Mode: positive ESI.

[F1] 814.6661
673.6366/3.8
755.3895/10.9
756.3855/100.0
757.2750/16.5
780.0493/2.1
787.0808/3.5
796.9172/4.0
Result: Best ion formula, uncertain: C54H88NO4+. This scan alone may not settle the call. Some main peaks are unassigned, so the spectrum may be mixed. Retention time: 65.7 min.

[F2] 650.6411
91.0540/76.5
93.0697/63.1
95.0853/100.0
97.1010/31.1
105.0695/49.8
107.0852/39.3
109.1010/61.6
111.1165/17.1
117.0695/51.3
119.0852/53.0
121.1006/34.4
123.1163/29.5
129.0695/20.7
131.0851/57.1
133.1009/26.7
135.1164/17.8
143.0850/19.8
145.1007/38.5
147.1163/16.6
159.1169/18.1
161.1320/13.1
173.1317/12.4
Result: Best ion formula, uncertain: C42H84NO3+. Another ion of the same compound would help confirm this. Retention time: 65.7 min.
Peaks: m/z 173.1317 C13H17+; m/z 161.1320 C12H17+; m/z 159.1169 C12H15+; m/z 147.1163 C11H15+; m/z 145.1007 C11H13+; m/z 143.0850 C11H11+; m/z 135.1164 C10H15+; m/z 133.1009 C10H13+; m/z 131.0851 C10H11+; m/z 129.0695 C10H9+; m/z 123.1163 C9H15+; m/z 121.1006 C9H13+; m/z 119.0852 C9H11+; m/z 117.0695 C9H9+; m/z 111.1165 C8H15+; m/z 109.1010 C8H13+; m/z 107.0852 C8H11+; m/z 105.0695 C8H9+; m/z 97.1010 C7H13+; m/z 95.0853 C7H11+; m/z 93.0697 C7H9+; m/z 91.0540 C7H7+

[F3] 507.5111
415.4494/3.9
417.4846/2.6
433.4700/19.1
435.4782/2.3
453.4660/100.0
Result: Best ion formula, uncertain: C34H67O2+. This scan alone may not settle the call. Retention time: 65.9 min.
Peaks: m/z 453.4660 C30H61O2+ (loss of C4H6)

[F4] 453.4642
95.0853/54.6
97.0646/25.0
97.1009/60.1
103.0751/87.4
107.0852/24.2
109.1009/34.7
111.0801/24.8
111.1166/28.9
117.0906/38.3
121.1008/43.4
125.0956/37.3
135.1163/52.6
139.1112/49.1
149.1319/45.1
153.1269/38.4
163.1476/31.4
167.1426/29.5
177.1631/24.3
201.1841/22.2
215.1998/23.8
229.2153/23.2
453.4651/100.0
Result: Best ion formula, uncertain: C30H61O2+. Class: Fatty Acyls. Retention time: 65.9 min.
Peaks: m/z 453.4651 C30H61O2+ (precursor); m/z 229.2153 C14H29O2+; m/z 215.1998 C13H27O2+; m/z 201.1841 C12H25O2+; m/z 177.1631 C13H21+; m/z 167.1426 C11H19O+; m/z 163.1476 C12H19+; m/z 153.1269 C10H17O+; m/z 149.1319 C11H17+; m/z 139.1112 C9H15O+; m/z 135.1163 C10H15+; m/z 125.0956 C8H13O+; m/z 121.1008 C9H13+; m/z 117.0906 C6H13O2+; m/z 111.1166 C8H15+; m/z 111.0801 C7H11O+; m/z 109.1009 C8H13+; m/z 107.0852 C8H11+; m/z 103.0751 C5H11O2+; m/z 97.1009 C7H13+; m/z 97.0646 C6H9O+; m/z 95.0853 C7H11+

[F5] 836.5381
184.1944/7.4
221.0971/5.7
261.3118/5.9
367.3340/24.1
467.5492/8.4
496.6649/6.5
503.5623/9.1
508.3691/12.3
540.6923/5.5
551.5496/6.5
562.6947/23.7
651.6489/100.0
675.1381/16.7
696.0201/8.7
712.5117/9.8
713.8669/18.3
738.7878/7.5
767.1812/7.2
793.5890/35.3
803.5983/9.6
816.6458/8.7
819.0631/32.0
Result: Composition C46H79NO10P+; not identified further. This scan alone may not settle the call. Retention time: 66.3 min.

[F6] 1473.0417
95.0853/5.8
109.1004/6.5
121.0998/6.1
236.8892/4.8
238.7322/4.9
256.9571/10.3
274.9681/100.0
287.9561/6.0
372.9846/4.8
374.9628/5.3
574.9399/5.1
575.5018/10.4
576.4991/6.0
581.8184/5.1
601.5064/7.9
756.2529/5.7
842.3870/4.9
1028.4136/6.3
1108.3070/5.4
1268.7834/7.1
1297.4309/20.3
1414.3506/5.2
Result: Best ion formula, uncertain: C81H152NO17P2+. Another ion of the same compound would help confirm this. Retention time: 66.3 min.
Peaks: m/z 256.9571 C4H4NO10P+•; m/z 109.1004 C8H13+; m/z 95.0853 C7H11+

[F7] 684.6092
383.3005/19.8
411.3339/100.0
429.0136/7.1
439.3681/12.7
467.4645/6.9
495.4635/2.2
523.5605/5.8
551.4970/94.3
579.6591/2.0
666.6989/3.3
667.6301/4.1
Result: Composition C41H82NO6+; not identified further. Class: Glycerolipids. This scan alone may not settle the call. Retention time: 66.4 min.

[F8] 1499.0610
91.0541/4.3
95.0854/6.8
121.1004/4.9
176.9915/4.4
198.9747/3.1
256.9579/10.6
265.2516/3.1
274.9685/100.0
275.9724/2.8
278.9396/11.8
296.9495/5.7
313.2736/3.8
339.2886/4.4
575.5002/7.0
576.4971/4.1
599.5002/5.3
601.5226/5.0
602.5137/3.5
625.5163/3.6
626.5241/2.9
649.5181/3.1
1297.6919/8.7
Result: Best ion formula, uncertain: C83H154NO17P2+. This scan alone may not settle the call. Retention time: 66.6 min.
Peaks: m/z 339.2886 C21H39O3+; m/z 121.1004 C9H13+; m/z 95.0854 C7H11+; m/z 91.0541 C7H7+

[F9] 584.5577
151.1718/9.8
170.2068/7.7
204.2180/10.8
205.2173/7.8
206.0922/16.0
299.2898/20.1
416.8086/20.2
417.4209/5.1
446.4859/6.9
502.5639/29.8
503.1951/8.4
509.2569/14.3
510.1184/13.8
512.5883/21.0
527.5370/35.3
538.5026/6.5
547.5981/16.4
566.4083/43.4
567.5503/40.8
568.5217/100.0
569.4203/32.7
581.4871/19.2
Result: Best ion formula, uncertain: C36H74NO4+. Retention time: 66.6 min.

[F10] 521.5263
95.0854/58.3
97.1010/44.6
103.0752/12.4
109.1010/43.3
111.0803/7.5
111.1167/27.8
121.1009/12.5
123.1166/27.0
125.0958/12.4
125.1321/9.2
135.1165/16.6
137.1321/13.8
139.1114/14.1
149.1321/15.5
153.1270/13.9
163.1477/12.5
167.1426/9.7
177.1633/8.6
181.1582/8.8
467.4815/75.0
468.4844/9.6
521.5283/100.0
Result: Reads as inorganic or metal-containing ion. This scan alone may not settle the call. Retention time: 66.8 min.

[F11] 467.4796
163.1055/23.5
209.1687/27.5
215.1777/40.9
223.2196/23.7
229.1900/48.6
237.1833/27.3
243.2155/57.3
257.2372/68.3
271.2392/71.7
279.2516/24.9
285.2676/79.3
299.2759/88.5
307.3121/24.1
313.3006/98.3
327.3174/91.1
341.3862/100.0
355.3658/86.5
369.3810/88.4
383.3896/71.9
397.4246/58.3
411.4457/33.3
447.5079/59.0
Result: Best ion formula, uncertain: C31H63O2+. This scan alone may not settle the call. Some main peaks are unassigned, so the spectrum may be mixed. Retention time: 66.8 min.

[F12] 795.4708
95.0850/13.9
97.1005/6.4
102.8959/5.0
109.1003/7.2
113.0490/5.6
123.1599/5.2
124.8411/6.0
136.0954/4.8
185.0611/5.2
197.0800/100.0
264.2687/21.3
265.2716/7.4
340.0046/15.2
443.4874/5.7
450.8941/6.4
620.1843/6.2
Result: Small ions: 109.1003 C8H13+, 97.1005 C7H13+, 95.0850 C7H11+. Formula: undetermined. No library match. Retention time: 66.9 min.

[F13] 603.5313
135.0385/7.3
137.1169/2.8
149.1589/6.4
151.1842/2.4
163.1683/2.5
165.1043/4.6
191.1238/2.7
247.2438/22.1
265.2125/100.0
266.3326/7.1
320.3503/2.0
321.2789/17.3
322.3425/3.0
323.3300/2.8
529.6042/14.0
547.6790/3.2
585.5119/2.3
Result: Composition C39H71O4+; not identified further. This scan alone may not settle the call. Retention time: 67.0 min.

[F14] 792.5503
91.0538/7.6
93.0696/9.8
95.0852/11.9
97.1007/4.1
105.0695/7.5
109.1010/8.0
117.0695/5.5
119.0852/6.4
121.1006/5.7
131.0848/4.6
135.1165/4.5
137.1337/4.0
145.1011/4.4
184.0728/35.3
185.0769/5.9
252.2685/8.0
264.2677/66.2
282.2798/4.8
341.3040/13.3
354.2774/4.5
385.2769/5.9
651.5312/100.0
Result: Composition C45H79NO8P+; not identified further. Class: Glycerophospholipids. Retention time: 67.1 min.
Peaks: m/z 341.3040 C21H41O3+; m/z 282.2798 C18H36NO+; m/z 264.2677 C18H34N+; m/z 252.2685 C17H34N+; m/z 184.0728 C5H15NO4P+; m/z 145.1011 C11H13+; m/z 135.1165 C10H15+; m/z 131.0848 C10H11+; m/z 121.1006 C9H13+; m/z 119.0852 C9H11+; m/z 117.0695 C9H9+; m/z 109.1010 C8H13+; m/z 105.0695 C8H9+; m/z 97.1007 C7H13+; m/z 95.0852 C7H11+; m/z 93.0696 C7H9+; m/z 91.0538 C7H7+

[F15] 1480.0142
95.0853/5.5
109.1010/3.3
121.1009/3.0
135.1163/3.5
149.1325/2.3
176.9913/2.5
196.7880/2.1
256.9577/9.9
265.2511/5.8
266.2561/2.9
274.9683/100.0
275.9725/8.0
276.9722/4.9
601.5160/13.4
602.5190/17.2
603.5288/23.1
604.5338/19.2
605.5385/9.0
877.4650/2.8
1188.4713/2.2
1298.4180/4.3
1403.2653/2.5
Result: Best ion formula, uncertain: C81H150NaO17P2+. Class: Glycerophospholipids. This scan alone may not settle the call. Retention time: 67.2 min.
Peaks: m/z 274.9683 C3H10NaO9P2+; m/z 265.2511 C18H33O+; m/z 256.9577 C3H8NaO8P2+; m/z 95.0853 C7H11+

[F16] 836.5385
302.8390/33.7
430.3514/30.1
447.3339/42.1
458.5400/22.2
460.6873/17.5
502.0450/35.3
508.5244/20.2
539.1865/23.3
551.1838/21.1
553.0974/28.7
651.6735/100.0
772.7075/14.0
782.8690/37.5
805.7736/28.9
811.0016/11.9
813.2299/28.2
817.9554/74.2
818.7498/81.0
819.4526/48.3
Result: Composition C46H79NO10P+; not identified further. This scan alone may not settle the call. Retention time: 67.3 min.

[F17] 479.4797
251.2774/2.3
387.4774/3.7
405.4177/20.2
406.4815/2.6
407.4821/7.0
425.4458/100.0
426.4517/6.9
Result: Best ion formula, uncertain: C32H63O2+. This scan alone may not settle the call. Retention time: 67.4 min.

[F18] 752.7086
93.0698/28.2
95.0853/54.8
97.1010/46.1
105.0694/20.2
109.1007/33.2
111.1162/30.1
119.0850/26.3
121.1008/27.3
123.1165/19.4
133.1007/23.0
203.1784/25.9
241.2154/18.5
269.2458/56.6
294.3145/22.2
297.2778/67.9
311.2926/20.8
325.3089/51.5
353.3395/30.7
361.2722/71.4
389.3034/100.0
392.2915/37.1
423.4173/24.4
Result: Best ion formula, uncertain: C47H94NO5+. This scan alone may not settle the call. Retention time: 67.4 min.
Peaks: m/z 423.4173 C28H55O2+; m/z 389.3034 C25H41O3+; m/z 361.2722 C23H37O3+; m/z 353.3395 C23H45O2+; m/z 325.3089 C21H41O2+; m/z 311.2926 C20H39O2+; m/z 297.2778 C19H37O2+; m/z 294.3145 C20H40N+; m/z 269.2458 C17H33O2+; m/z 241.2154 C15H29O2+; m/z 203.1784 C15H23+; m/z 133.1007 C10H13+; m/z 123.1165 C9H15+; m/z 121.1008 C9H13+; m/z 119.0850 C9H11+; m/z 111.1162 C8H15+; m/z 109.1007 C8H13+; m/z 105.0694 C8H9+; m/z 97.1010 C7H13+; m/z 95.0853 C7H11+; m/z 93.0698 C7H9+

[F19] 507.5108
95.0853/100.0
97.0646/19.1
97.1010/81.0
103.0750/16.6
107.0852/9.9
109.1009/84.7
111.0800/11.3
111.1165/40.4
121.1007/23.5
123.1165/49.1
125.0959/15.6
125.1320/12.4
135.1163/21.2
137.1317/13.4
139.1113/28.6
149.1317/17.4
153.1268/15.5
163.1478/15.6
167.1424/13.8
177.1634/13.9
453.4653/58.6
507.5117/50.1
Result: Best ion formula, uncertain: C34H67O2+. Retention time: 67.4 min.
Peaks: m/z 507.5117 C34H67O2+ (precursor); m/z 453.4653 C30H61O2+ (loss of C4H6); m/z 177.1634 C13H21+; m/z 167.1424 C11H19O+; m/z 163.1478 C12H19+; m/z 153.1268 C10H17O+; m/z 149.1317 C11H17+; m/z 139.1113 C9H15O+; m/z 137.1317 C10H17+; m/z 135.1163 C10H15+; m/z 125.1320 C9H17+; m/z 125.0959 C8H13O+; m/z 123.1165 C9H15+; m/z 121.1007 C9H13+; m/z 111.1165 C8H15+; m/z 111.0800 C7H11O+; m/z 109.1009 C8H13+; m/z 107.0852 C8H11+; m/z 103.0750 C5H11O2+; m/z 97.1010 C7H13+; m/z 97.0646 C6H9O+; m/z 95.0853 C7H11+

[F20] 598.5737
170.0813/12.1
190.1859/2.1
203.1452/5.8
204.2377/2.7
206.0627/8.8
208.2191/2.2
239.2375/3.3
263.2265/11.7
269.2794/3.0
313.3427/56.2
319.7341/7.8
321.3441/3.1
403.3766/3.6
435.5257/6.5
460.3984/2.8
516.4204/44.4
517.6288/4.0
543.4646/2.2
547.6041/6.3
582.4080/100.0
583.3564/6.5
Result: Best ion formula, uncertain: C37H76NO4+. Some main peaks are unassigned, so the spectrum may be mixed. Retention time: 67.5 min.

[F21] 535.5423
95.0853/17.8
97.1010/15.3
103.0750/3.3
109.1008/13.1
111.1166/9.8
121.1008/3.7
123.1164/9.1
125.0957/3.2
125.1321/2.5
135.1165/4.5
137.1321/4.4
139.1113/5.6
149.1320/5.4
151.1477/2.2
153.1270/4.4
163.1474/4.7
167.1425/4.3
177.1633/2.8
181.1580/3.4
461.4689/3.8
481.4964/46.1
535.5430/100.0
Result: Best ion formula, uncertain: C36H71O2+. Another ion of the same compound would help confirm this. Retention time: 67.5 min.
Peaks: m/z 535.5430 C36H71O2+ (precursor); m/z 481.4964 C32H65O2+ (loss of C4H6); m/z 461.4689 C32H61O+ (loss of C4H10O); m/z 181.1580 C12H21O+; m/z 177.1633 C13H21+; m/z 167.1425 C11H19O+; m/z 163.1474 C12H19+; m/z 153.1270 C10H17O+; m/z 151.1477 C11H19+; m/z 149.1320 C11H17+; m/z 139.1113 C9H15O+; m/z 137.1321 C10H17+; m/z 135.1165 C10H15+; m/z 125.1321 C9H17+; m/z 125.0957 C8H13O+; m/z 123.1164 C9H15+; m/z 121.1008 C9H13+; m/z 111.1166 C8H15+; m/z 109.1008 C8H13+; m/z 103.0750 C5H11O2+; m/z 97.1010 C7H13+; m/z 95.0853 C7H11+

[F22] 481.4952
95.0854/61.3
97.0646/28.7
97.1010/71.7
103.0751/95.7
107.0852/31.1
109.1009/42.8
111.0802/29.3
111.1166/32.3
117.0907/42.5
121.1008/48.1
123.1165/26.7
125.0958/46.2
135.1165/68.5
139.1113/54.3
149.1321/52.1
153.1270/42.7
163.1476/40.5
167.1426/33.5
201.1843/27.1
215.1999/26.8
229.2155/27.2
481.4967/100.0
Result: Tentatively Methyl hentriacontanoate, CCCCCCCCCCCCCCCCCCCCCCCCCCCCCCC(=O)OC or a related isomer (C32H64O2, [M+H]+). Class: Fatty Acyls. Retention time: 67.6 min.
Peaks: m/z 481.4967 C32H65O2+ (precursor); m/z 229.2155 C14H29O2+; m/z 215.1999 C13H27O2+; m/z 201.1843 C12H25O2+; m/z 167.1426 C11H19O+; m/z 163.1476 C12H19+; m/z 153.1270 C10H17O+; m/z 149.1321 C11H17+; m/z 139.1113 C9H15O+; m/z 135.1165 C10H15+; m/z 125.0958 C8H13O+; m/z 123.1165 C9H15+; m/z 121.1008 C9H13+; m/z 117.0907 C6H13O2+; m/z 111.1166 C8H15+; m/z 111.0802 C7H11O+; m/z 109.1009 C8H13+; m/z 107.0852 C8H11+; m/z 103.0751 C5H11O2+; m/z 97.1010 C7H13+; m/z 97.0646 C6H9O+; m/z 95.0854 C7H11+
Structure candidates for C32H64O2 [M+H]+, most likely first: Methyl hentriacontanoate, CCCCCCCCCCCCCCCCCCCCCCCCCCCCCCC(=O)OC (0.21); ethyl triacontanoate, CCCCCCCCCCCCCCCCCCCCCCCCCCCCCC(=O)OCC (0.05); hexyl hexacosanoate, CCCCCCCCCCCCCCCCCCCCCCCCCC(=O)OCCCCCC (0.04); something else (0.70)

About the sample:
Organism or sample type: Mus musculus
Mass spectrometer: LTQ Orbitrap Velos
Study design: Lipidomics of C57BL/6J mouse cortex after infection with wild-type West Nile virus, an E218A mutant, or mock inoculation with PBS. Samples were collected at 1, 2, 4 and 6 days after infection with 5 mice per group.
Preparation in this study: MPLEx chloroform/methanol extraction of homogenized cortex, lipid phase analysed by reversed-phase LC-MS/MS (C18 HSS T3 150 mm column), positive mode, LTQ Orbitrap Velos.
Run details: method: LC-MS/MS lipidomics, positive mode, C18 150 mm; time: 1 days; strain: C57BL/6J; material: brain cortex; extract: MPLEx chloroform/methanol, lipid phase; treatment: West Nile virus E218A mutant
Dataset: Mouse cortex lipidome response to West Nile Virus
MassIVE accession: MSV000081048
